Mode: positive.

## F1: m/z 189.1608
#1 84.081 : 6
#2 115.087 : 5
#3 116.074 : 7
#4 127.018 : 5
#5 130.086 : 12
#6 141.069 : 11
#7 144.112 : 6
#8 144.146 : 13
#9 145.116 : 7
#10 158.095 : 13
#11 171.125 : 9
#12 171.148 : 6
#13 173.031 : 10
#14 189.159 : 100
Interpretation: Ion formula C9H21N2O2+; adduct and structure open. A better scan would help confirm this. Retention time: 0.3 min.

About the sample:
Source: Citrus sinensis
MS platform: maXis 4G
Run details: extract: ethanol (100%); material: leaf
Study: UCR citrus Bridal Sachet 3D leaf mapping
Keywords: citrus, orange, HLB, greening, leaf
